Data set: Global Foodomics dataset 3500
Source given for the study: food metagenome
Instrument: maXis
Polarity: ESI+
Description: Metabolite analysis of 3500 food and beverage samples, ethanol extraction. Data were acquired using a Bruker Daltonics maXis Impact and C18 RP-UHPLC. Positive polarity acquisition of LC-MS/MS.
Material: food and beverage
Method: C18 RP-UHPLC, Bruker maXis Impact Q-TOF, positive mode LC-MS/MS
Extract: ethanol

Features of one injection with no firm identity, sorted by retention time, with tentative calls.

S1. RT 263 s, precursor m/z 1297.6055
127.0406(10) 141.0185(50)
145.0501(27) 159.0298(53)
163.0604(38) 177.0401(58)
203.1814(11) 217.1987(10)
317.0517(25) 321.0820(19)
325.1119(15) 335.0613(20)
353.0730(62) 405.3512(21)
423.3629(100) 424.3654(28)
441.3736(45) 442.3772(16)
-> Tentatively Ladyginoside D, CC1(C)CCC2(C(=O)OC3OC(COC4OC(CO)C(OC5OC(CO)C(O)C(O)C5O)C(O)C4O)C(O)C(O)C3O)CCC3(C)C(=CCC4C5(C)CCC(OC6OC(C(=O)O)C(OC7OC(CO)C(O)C(O)C7O)C(O)C6O)C(C)(CO)C5CCC43C)C2C1 or a related isomer (C60H96O30, [M+H]+). Estimated probability 0.51.

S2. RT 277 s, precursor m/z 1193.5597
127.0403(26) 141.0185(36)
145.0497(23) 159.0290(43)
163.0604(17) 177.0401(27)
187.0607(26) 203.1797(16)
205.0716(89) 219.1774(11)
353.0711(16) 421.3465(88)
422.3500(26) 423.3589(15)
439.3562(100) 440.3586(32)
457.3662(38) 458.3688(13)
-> Ion C56H89O27+, likely [M+H]+ of C56H88O27; structure open. Estimated probability 0.85.

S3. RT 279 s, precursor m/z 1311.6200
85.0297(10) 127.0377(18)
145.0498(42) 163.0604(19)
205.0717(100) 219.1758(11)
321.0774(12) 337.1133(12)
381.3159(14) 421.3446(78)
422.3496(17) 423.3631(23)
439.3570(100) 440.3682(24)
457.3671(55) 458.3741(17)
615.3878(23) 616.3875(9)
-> Fragment formulas: 457.3671 C30H49O3+, 439.3570 C30H47O2+, 205.0717 C8H13O6+. Ion C61H99O30+, likely [M+H]+ of C61H98O30; structure open. Likely class: Organooxygen compounds. Estimated probability 0.89.
Candidates for C61H98O30 [M+H]+, with the chance of each: CC(=O)OCC1OC(OC2C(O)COC(OC3C(O)C(C)(C)CC4C5=CCC6C7(C)CCC(OC8OC(C(=O)O)C(O)C(O)C8OC8OC(CO)C(O)C(O)C8OC8OC(CO)C(O)C(O)C8O)C(C)(CO)C7CCC6(C)C5(C)CCC43C)C2O)C(O)C(O)C1O (in silico) (0.09); CC(=O)OC1C(OC2OCC(O)C(OC3OC(CO)C(O)C(O)C3O)C2O)C2(C)CCC3(C)C(=CCC4C5(C)CCC(OC6OC(C(=O)O)C(O)C(O)C6OC6OC(CO)C(O)C(O)C6OC6OC(CO)C(O)C(O)C6O)C(C)(CO)C5CCC43C)C2CC1(C)C (0.07); other (0.84)

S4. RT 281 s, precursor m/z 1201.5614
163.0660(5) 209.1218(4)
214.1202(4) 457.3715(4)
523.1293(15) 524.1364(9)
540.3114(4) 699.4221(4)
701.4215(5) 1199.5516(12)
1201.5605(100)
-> The ion is C56H90NaO26+. Another ion of the same compound would help confirm this.

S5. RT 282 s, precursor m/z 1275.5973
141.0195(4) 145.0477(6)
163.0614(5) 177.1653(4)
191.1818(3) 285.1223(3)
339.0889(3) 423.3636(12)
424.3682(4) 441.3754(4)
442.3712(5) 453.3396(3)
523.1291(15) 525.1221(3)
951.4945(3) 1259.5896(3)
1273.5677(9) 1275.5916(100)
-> Neutral losses: C12H20O10 to 951.4945. Small ions: 141.0195 C6H5O4+. No formula scored well. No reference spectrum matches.

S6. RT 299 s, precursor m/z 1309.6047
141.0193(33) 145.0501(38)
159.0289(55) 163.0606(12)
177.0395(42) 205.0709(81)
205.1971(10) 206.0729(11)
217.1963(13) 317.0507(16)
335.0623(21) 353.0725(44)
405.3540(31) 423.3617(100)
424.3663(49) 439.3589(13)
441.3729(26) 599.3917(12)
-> Best ion formula, uncertain: C61H97O30+. Estimated probability 0.88.

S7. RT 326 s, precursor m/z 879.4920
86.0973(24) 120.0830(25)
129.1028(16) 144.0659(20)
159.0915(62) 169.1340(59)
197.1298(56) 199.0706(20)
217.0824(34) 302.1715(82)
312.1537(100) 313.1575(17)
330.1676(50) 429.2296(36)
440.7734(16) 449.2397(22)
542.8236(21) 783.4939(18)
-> Small ions: 144.0659 C6H10NO3+, 86.0973 C5H12N+. Commonly read as 86.0973 (leucine or isoleucine immonium), though other structures fit. No formula scored well. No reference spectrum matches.

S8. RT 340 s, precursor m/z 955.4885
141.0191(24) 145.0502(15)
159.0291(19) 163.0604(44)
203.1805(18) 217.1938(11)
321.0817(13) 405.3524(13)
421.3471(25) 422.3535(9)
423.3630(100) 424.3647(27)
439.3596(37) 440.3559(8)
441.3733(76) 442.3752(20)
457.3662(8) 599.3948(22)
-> Ion C48H75O19+, likely [M+H]+ of C48H74O19; structure open. Estimated probability 0.77.

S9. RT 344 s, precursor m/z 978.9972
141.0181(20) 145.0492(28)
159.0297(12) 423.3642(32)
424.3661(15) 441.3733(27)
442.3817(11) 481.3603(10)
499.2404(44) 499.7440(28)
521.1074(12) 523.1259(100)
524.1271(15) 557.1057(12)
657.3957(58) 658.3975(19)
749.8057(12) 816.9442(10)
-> Neutral losses: C6H10O5 to 816.9442. No formula scored well. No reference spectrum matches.

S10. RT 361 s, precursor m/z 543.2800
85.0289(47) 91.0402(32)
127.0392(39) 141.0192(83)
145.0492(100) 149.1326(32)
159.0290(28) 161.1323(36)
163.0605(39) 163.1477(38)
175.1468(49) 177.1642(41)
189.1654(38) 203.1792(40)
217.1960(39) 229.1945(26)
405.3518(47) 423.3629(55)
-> Small ions: 149.1326 C11H17+, 91.0402 C3H7O3+, 85.0289 C4H5O2+. No formula scored well. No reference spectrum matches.

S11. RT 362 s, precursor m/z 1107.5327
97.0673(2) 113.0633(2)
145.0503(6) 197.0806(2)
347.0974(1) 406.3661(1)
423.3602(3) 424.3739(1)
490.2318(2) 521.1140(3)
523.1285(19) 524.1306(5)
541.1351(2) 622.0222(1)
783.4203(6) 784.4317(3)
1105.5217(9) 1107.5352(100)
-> Ion C54H84NaO22+, likely [M+Na]+ of C54H84O22; structure open.

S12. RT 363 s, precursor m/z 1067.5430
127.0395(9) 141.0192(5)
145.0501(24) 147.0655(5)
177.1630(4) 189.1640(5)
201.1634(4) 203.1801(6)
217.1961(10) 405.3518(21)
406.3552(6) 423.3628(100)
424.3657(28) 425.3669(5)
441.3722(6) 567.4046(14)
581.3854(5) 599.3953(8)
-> Peaks explained: 423.3628 C30H47O+, 145.0501 C6H9O4+. Best ion formula, uncertain: C54H83O21+. Estimated probability 0.55.

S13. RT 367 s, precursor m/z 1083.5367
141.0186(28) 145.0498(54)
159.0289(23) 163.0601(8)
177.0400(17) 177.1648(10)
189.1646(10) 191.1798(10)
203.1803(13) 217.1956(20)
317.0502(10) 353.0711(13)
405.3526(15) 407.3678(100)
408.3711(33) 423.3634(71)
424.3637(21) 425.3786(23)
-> Best ion formula, uncertain: C54H83O22+. This scan alone may not settle the call. Estimated probability 0.72.

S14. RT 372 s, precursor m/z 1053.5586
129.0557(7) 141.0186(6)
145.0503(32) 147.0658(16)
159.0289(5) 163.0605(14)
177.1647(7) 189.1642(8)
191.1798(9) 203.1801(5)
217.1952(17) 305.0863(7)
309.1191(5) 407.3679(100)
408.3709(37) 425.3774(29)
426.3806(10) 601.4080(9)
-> Tentatively CC1OC(OC2C(OC3C(OC4CCC5(C)C(CCC6(C)C5CC=C5C7CC(C)(C)CC(O)C7(C)CCC56C)C4(C)C)OC(C(=O)O)C(O)C3O)OC(CO)C(O)C2OC2OC(CO)C(O)C(O)C2O)C(O)C(O)C1O or a related isomer (C54H88O22, [M+H-2H2O]+). Estimated probability 0.51.
Candidates for C54H88O22 [M+H-2H2O]+, with the chance of each: CC1OC(OC2C(OC3C(OC4CCC5(C)C(CCC6(C)C5CC=C5C7CC(C)(C)CC(O)C7(C)CCC56C)C4(C)C)OC(C(=O)O)C(O)C3O)OC(CO)C(O)C2OC2OC(CO)C(O)C(O)C2O)C(O)C(O)C1O (0.08); CC1OC(OC2C(OC3C(OC4CCC5(C)C(CCC6(C)C5CC=C5C7CC(C)(C)CC(OC8OC(CO)C(O)C(O)C8O)C7(C)CCC56C)C4(C)C)OC(C(=O)O)C(O)C3O)OC(CO)C(O)C2O)C(O)C(O)C1O (0.05); other (0.87)

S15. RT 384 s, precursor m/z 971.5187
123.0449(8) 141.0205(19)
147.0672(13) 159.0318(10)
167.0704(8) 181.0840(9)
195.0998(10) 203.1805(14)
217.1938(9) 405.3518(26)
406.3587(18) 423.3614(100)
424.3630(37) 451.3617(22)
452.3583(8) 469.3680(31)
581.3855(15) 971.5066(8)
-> No formula scored well. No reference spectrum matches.

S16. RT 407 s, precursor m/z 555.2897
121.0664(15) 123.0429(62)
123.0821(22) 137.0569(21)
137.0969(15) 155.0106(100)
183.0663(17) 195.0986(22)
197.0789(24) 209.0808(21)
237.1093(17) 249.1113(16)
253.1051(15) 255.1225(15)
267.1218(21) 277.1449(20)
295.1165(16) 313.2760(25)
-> Best ion formula, uncertain: C25H48O11P+. This scan alone may not settle the call.

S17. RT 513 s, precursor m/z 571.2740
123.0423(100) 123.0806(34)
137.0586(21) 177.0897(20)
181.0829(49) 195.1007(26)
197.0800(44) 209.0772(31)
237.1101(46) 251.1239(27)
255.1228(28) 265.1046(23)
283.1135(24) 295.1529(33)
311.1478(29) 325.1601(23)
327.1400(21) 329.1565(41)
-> No formula scored well. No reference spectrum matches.

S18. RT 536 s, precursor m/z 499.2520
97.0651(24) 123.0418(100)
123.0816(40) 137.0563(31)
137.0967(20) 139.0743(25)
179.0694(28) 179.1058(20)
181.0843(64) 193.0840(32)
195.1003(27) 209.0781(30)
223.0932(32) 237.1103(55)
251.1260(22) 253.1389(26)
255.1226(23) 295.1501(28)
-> No formula scored well. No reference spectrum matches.

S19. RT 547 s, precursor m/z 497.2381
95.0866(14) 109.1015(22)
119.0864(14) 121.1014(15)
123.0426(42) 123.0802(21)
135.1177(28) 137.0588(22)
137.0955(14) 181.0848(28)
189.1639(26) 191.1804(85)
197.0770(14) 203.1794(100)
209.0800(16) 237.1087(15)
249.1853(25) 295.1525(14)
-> Small ions: 135.1177 C10H15+, 121.1014 C9H13+, 119.0864 C9H11+, 109.1015 C8H13+, 95.0866 C7H11+. No formula scored well. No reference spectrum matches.

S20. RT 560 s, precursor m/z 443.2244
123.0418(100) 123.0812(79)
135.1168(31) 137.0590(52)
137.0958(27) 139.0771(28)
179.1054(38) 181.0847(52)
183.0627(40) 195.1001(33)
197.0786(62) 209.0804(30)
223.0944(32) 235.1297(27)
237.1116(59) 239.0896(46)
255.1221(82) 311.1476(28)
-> Ion C20H36NaO9+, likely [M+Na]+ of C20H36O9; structure open. Estimated probability 0.71.

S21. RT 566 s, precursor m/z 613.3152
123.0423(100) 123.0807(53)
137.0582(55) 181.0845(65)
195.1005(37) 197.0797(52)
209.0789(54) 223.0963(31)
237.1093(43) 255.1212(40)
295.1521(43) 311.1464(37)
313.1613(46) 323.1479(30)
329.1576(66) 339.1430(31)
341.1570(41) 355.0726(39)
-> No formula scored well. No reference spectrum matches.

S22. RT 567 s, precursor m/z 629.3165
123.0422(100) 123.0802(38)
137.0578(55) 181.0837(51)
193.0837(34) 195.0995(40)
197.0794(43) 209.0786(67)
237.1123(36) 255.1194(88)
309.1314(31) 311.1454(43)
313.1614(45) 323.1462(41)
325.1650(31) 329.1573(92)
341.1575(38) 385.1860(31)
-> Ranked ion formulas (unconfirmed): C29H50NaO13+ (100% of fragment height). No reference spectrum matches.

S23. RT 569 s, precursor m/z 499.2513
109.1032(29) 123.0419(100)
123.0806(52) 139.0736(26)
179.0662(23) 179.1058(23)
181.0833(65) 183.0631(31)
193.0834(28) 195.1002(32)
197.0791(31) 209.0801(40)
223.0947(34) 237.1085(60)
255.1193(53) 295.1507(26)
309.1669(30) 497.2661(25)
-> Fragments: 309.1669 C15H26NaO5+, 223.0947 C10H16NaO4+, 193.0834 C9H14NaO3+, 183.0631 C7H12NaO4+, 179.1058 C9H16NaO2+, 139.0736 C6H12NaO2+. Best ion formula, uncertain: C23H40NaO10+. Estimated probability 0.56.

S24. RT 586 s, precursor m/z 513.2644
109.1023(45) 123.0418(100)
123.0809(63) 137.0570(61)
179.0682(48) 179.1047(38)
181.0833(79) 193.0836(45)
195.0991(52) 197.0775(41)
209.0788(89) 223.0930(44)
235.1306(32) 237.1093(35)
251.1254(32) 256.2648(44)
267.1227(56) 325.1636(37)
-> Small ions: 109.1023 C8H13+. No formula scored well. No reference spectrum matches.

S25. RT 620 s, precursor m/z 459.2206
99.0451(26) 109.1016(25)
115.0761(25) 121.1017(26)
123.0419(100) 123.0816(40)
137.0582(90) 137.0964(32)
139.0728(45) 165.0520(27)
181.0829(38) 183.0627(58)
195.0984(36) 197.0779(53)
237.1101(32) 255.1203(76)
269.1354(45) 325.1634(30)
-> Small ions: 121.1017 C9H13+, 115.0761 C6H11O2+, 109.1016 C8H13+, 99.0451 C5H7O2+. No formula scored well. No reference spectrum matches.
